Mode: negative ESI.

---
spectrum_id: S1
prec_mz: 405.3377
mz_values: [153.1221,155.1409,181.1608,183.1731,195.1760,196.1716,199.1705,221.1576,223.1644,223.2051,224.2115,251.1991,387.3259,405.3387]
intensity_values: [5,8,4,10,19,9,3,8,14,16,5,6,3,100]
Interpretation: Ion formula C26H45O3-; adduct and structure open. This scan alone may not settle the call. RT = 395 s Collision energy 20.

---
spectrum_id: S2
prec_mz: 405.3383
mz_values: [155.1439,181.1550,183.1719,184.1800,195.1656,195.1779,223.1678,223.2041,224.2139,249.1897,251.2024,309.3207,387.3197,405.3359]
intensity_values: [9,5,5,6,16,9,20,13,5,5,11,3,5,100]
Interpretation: Tentative composition C26H45O3-. This scan alone may not settle the call. RT = 399 s Collision energy 20.

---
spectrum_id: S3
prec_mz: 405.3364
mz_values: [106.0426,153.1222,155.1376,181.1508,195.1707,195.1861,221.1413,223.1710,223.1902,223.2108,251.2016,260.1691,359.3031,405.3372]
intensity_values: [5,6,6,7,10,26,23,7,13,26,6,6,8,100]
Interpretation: Tentative composition C26H45O3-. This scan alone may not settle the call. RT = 390 s Collision energy 20.

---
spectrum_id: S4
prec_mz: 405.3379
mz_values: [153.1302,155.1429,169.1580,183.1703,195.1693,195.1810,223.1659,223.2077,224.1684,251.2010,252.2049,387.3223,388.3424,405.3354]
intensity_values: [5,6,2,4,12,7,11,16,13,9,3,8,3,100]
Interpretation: Ion formula C26H45O3-; adduct and structure open. This scan alone may not settle the call. RT = 394 s Collision energy 20.

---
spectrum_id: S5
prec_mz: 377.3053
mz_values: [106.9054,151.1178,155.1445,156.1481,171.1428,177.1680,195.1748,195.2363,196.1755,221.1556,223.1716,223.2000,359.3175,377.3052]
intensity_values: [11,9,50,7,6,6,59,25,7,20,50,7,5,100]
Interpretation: Tentative composition C24H41O3-. This scan alone may not settle the call. RT = 389 s Collision energy 20.

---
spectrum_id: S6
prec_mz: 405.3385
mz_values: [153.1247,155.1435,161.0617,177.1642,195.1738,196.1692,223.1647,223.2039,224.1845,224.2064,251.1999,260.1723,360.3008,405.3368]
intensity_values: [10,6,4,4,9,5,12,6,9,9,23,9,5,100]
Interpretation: Tentative composition C26H45O3-. This scan alone may not settle the call. RT = 389 s Collision energy 20.

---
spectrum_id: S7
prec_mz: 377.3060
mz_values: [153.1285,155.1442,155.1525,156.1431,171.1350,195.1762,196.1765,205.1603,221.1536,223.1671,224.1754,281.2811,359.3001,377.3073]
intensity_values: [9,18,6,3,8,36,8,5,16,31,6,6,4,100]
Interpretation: Tentative composition C24H41O3-. This scan alone may not settle the call. RT = 396 s Collision energy 20.

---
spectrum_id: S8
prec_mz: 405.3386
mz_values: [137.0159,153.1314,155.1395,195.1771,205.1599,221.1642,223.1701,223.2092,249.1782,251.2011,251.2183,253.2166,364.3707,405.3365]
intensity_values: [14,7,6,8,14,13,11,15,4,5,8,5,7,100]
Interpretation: Tentative composition C26H45O3-. This scan alone may not settle the call. RT = 391 s Collision energy 20.

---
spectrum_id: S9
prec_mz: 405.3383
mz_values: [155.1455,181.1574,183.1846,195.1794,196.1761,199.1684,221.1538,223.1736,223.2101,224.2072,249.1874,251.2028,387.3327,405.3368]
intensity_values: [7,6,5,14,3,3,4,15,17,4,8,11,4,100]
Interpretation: Tentative composition C26H45O3-. This scan alone may not settle the call. RT = 400 s Collision energy 20.

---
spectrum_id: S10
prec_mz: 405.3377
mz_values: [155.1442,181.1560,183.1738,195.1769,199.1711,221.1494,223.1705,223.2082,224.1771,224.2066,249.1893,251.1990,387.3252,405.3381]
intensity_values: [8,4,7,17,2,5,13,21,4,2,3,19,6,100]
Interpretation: Tentative composition C26H45O3-. This scan alone may not settle the call. RT = 397 s Collision energy 20.

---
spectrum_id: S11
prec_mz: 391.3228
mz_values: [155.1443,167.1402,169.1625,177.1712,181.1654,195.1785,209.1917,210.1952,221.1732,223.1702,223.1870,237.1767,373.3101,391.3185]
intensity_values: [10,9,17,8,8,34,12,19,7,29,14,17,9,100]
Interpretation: Tentative composition C25H43O3-. This scan alone may not settle the call. RT = 388 s Collision energy 20.

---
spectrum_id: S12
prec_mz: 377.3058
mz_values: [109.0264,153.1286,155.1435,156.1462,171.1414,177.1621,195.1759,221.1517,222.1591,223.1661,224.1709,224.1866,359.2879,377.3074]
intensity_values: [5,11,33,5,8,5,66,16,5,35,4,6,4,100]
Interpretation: Tentative composition C24H41O3-. This scan alone may not settle the call. RT = 393 s Collision energy 20.

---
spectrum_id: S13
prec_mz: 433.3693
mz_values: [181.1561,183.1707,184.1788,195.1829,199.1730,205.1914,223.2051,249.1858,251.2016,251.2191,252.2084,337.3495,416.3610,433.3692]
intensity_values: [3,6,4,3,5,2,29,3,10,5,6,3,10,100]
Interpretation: Tentative composition C28H49O3-. RT = 398 s Collision energy 20.

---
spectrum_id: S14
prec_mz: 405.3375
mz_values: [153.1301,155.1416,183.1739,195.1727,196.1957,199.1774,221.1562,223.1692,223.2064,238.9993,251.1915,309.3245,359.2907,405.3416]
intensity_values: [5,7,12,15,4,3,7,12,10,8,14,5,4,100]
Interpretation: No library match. No confident formula. RT = 392 s Collision energy 20.

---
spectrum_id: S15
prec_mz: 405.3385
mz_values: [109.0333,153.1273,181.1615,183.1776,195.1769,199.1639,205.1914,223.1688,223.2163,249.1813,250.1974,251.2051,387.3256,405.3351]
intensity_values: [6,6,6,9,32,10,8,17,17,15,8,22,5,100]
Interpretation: Tentative composition C26H45O3-. RT = 388 s Collision energy 20.

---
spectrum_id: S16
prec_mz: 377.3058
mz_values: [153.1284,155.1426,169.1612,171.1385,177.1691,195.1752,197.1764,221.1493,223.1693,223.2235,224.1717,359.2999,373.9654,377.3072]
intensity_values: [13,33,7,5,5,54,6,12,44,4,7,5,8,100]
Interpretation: Tentative composition C24H41O3-. This scan alone may not settle the call. RT = 398 s Collision energy 20.

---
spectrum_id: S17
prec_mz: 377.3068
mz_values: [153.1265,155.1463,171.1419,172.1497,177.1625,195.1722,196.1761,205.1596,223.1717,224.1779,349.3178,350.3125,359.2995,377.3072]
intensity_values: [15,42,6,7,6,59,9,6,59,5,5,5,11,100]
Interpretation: Tentative composition C24H41O3-. This scan alone may not settle the call. RT = 391 s Collision energy 20.

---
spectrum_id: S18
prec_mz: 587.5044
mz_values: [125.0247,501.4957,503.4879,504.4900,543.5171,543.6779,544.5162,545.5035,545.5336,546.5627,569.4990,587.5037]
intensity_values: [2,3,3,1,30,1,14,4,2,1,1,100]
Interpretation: Tentative composition C38H67O4-. This spectrum alone may not be enough to confirm it. RT = 393 s Collision energy 20.

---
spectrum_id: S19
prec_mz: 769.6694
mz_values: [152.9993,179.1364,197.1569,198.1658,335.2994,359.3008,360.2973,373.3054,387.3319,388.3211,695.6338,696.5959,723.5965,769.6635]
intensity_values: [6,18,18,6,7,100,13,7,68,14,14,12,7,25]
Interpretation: Tentative composition C50H89O5-. Much of the strong signal is not assigned to this ion. RT = 390 s Collision energy 20.

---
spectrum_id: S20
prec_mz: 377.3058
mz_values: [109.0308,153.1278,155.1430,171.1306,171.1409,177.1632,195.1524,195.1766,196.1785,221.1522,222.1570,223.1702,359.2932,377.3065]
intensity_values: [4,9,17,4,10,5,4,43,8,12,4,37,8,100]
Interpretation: Tentative composition C24H41O3-. This scan alone may not settle the call. RT = 394 s Collision energy 20.

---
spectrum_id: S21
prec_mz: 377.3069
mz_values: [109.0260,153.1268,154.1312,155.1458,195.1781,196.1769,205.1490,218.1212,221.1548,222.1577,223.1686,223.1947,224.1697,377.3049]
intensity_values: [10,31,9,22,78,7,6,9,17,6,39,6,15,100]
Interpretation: Tentative composition C24H41O3-. This scan alone may not settle the call. RT = 390 s Collision energy 20.

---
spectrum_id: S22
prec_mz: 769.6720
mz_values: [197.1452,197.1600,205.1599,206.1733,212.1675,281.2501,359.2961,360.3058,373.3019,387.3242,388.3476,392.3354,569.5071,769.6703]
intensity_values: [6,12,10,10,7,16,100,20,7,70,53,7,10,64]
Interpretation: Tentative composition C50H89O5-. RT = 391 s Collision energy 20.

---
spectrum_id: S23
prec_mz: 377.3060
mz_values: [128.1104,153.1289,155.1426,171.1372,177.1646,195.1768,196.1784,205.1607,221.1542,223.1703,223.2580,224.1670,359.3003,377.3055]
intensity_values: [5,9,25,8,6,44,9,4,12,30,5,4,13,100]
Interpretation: Tentative composition C24H41O3-. This scan alone may not settle the call. RT = 395 s Collision energy 20.

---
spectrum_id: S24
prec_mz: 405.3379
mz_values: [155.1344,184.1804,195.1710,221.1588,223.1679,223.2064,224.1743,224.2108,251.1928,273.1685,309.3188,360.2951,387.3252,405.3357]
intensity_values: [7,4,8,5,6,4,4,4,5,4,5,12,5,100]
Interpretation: Tentative composition C26H45O3-. RT = 393 s Collision energy 20.

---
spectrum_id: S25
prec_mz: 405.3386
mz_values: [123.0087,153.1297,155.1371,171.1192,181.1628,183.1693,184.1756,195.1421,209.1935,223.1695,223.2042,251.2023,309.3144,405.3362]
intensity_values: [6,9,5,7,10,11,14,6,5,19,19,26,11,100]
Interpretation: Tentative composition C26H45O3-. This scan alone may not settle the call. RT = 391 s Collision energy 20.

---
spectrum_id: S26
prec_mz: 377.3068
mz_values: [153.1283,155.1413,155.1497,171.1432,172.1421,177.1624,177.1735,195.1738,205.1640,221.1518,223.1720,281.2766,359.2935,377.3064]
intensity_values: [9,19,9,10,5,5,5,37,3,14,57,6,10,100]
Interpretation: Tentative composition C24H41O3-. This scan alone may not settle the call. RT = 392 s Collision energy 20.

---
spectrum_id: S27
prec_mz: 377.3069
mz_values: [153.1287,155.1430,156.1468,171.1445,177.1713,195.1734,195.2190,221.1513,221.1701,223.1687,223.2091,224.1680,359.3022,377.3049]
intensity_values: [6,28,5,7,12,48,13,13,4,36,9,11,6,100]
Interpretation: Tentative composition C24H41O3-. This scan alone may not settle the call. RT = 391 s Collision energy 20.

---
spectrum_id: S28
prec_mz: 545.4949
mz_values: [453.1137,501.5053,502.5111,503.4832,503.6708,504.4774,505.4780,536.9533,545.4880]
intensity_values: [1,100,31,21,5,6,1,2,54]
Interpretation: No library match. No confident formula. Neutral losses: C2H2O to 503.4832, CO2 to 501.5053. RT = 394 s Collision energy 20.

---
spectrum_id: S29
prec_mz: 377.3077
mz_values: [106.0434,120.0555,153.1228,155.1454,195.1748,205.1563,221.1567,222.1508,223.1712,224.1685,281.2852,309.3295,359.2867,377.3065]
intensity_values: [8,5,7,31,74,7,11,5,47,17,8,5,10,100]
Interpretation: Tentative composition C24H41O3-. This scan alone may not settle the call. RT = 388 s Collision energy 20.

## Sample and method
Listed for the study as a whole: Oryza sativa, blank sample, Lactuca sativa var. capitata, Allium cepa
Instrument: Waters Xevo G2 Q-Tof
Sample metadata: tissue: shoot system; organism: Houttuynia cordata
Title: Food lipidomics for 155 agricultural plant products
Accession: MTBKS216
